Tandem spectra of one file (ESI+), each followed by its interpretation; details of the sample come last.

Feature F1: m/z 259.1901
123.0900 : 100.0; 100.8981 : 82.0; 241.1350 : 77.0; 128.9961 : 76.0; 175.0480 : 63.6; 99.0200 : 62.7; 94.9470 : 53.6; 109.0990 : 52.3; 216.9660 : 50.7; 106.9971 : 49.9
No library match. No confident formula. Retention 1758 s.

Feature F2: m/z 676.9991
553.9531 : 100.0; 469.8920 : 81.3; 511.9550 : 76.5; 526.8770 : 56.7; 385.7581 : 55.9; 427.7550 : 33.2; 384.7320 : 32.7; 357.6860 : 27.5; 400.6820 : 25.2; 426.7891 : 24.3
Likely inorganic or metal-containing ion. Confidence 0.65. Retention 1759 s.

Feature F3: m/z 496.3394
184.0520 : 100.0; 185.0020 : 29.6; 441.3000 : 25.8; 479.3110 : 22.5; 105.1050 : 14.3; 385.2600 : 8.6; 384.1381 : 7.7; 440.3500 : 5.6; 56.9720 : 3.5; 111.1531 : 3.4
Ion formula C24H51NO7P+; adduct and structure open. Likely class: Glycerophospholipids. A better scan would help confirm this. Confidence 0.96. Retention 1757 s.
Peaks: 440.3500 C22H51NO5P+ loss of C2O2; 441.3000 C24H44NO4P+•; 479.3110 C24H48O7P+ loss of NH3

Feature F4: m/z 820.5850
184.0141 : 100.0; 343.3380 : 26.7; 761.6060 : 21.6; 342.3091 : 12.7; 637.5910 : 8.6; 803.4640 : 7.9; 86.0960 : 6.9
Tentative composition C47H83NO8P+. Confidence 0.50. Retention 1764 s.
Peaks: 86.0960 C5H12N+; 637.5910 C44H77O2+

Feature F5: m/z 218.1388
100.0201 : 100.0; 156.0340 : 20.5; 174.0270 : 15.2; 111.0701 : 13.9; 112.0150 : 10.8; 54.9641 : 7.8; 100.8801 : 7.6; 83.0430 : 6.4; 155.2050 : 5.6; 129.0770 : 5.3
Tentative composition C10H20NO4+. Much of the strong signal is not assigned to this ion. Retention 1762 s.

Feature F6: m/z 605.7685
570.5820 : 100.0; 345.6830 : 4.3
Likely inorganic or metal-containing ion. Confidence 0.65. Retention 1759 s.

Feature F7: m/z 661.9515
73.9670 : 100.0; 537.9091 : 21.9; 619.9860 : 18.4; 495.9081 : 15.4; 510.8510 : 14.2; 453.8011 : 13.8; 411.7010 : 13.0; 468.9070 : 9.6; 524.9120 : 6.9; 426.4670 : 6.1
Likely inorganic or metal-containing ion. Confidence 0.65. Retention 1757 s.

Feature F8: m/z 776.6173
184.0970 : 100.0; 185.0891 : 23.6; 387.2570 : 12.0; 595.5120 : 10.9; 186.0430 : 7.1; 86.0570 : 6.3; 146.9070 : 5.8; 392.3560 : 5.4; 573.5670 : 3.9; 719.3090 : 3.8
Likely the lipid PC 35:0 (C43H86NO8P, [M+H]+). A better scan would help confirm this. Confidence 0.88. Retention 1764 s.
Peaks: 184.0970 C9H14NO3+

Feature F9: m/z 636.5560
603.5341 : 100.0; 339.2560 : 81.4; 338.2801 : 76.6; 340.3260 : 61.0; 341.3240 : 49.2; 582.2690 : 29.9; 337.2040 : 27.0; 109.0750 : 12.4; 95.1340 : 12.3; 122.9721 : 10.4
Tentative composition C39H74NO5+. Retention 1755 s.

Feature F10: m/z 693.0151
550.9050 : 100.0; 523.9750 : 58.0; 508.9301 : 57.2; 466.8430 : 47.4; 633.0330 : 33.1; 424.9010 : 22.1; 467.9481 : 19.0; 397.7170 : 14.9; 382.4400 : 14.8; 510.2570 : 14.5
Likely inorganic or metal-containing ion. Confidence 0.65. Retention 1762 s.

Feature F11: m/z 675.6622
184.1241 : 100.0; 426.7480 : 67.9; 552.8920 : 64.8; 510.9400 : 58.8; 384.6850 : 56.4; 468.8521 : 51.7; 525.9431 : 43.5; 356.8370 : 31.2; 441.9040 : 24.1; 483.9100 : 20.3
Likely inorganic or metal-containing ion. Confidence 0.65. Retention 1759 s.

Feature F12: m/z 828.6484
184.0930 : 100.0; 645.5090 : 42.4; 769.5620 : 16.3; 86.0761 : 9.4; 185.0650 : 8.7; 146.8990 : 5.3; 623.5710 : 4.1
Tentative composition C47H91NO8P+. A better scan would help confirm this. Retention 1763 s.

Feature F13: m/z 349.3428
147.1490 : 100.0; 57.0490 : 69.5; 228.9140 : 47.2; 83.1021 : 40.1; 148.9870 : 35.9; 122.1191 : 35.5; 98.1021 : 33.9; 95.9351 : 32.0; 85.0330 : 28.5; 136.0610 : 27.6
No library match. No confident formula. Retention 1757 s.

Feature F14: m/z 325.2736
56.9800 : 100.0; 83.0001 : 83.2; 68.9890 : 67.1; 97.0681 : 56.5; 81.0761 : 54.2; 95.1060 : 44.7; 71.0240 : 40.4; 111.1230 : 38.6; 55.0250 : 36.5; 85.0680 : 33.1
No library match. No confident formula. Retention 1760 s.

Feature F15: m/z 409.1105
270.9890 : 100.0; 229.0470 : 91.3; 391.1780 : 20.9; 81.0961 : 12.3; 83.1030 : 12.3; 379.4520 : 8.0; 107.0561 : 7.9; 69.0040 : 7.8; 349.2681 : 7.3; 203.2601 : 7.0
Tentative composition C17H22NaO10+. Retention 1765 s.

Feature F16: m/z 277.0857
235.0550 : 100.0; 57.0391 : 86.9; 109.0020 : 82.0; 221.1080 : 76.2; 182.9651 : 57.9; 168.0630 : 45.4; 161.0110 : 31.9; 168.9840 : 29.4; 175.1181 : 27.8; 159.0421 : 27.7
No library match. No confident formula. Retention 1754 s.

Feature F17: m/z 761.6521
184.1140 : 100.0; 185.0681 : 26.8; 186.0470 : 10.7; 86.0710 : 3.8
Tentative composition C43H90N2O6P+. A better scan would help confirm this. Retention 1758 s.

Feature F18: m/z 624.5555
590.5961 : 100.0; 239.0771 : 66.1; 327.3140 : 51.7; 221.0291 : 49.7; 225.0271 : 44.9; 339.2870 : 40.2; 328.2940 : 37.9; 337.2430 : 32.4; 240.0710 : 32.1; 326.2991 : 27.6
Ion formula C38H74NO5+; adduct and structure open. A better scan would help confirm this. Much of the strong signal is not assigned to this ion. Retention 1759 s.

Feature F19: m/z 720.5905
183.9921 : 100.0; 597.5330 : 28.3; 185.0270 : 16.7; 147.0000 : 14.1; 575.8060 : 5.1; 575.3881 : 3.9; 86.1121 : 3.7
Tentative composition C40H83NO7P+. Retention 1762 s.

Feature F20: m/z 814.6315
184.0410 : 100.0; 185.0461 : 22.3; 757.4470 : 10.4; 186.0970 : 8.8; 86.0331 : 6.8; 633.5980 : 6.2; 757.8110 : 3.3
Tentative composition C46H89NO8P+. Retention 1760 s.

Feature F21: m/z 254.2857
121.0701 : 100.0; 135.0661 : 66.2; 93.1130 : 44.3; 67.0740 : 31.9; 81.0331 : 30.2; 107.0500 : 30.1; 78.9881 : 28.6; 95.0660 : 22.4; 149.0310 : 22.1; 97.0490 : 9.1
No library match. No confident formula. Retention 1755 s.

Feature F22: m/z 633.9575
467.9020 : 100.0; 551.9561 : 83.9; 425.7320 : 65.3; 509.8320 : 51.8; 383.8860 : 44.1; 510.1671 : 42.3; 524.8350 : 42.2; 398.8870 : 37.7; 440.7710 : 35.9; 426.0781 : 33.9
Likely inorganic or metal-containing ion. Confidence 0.65. Retention 1764 s.

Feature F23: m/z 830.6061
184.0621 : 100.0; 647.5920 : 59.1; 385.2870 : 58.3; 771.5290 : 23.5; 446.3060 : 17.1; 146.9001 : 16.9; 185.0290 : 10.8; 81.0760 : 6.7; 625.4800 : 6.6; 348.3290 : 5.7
Ion formula C49H85NO7P+; adduct and structure open. A better scan would help confirm this. Retention 1764 s.

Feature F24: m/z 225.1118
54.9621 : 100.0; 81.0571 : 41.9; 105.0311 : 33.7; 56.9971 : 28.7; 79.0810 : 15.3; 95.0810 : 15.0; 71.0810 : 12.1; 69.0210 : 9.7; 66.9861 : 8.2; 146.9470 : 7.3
Ion formula C12H17O4+; adduct and structure open. A better scan would help confirm this. Retention 1756 s.

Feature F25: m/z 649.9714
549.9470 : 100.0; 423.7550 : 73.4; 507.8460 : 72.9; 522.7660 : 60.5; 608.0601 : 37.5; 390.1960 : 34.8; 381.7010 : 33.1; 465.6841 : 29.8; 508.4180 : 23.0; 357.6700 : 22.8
Likely inorganic or metal-containing ion. Confidence 0.65. Retention 1757 s.

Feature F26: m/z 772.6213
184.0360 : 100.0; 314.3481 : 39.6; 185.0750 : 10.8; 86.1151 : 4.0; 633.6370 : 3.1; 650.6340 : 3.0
Tentatively the lipid PC O-36:2 (C44H86NO7P, [M+H]+). Confidence 0.64. Retention 1759 s.
Peaks: 184.0360 C4H11NO5P+

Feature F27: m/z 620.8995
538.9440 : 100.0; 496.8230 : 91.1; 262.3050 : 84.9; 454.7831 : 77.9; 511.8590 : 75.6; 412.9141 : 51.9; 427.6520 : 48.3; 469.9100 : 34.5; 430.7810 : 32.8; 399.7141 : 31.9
Likely inorganic or metal-containing ion. Confidence 0.65. Retention 1758 s.

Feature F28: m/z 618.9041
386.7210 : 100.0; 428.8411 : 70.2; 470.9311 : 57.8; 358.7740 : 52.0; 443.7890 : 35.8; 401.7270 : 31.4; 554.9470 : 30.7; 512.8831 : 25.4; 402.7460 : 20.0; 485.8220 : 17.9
Likely inorganic or metal-containing ion. Confidence 0.65. Retention 1757 s.

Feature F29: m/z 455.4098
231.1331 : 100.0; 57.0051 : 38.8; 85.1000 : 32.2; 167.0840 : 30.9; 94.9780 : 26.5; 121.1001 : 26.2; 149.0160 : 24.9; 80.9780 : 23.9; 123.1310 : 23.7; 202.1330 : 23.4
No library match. No confident formula. Retention 1762 s.

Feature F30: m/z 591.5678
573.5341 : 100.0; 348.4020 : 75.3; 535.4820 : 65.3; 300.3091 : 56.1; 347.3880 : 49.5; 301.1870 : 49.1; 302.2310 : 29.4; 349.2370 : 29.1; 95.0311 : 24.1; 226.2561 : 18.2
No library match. No confident formula. Retention 1756 s.

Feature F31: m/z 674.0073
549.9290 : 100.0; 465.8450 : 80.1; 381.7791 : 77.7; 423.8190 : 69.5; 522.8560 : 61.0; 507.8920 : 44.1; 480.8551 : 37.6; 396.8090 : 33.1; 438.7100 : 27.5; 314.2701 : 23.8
Likely inorganic or metal-containing ion. Confidence 0.65. Retention 1756 s.

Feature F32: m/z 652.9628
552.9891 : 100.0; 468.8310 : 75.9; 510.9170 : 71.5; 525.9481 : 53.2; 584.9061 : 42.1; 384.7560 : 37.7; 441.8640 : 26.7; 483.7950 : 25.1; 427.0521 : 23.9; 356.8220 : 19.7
Likely inorganic or metal-containing ion. Confidence 0.65. Retention 1758 s.

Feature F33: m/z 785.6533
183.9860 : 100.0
Tentative composition C45H90N2O6P+. Retention 1759 s.

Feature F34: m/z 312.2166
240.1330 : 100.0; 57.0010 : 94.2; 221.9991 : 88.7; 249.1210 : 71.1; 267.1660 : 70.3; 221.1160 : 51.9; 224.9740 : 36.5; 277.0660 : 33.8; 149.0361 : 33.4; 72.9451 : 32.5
Tentative composition C17H30NO4+. This ion alone may not settle the call. Much of the strong signal is not assigned to this ion. Retention 1754 s.

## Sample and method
Organism: Homo sapiens
Mass spectrometer: Orbitrap Eclipse
Material: plasma (NIST SRM 1950 reference material)
Method: MS/MS in quadrupole linear ion trap
Title: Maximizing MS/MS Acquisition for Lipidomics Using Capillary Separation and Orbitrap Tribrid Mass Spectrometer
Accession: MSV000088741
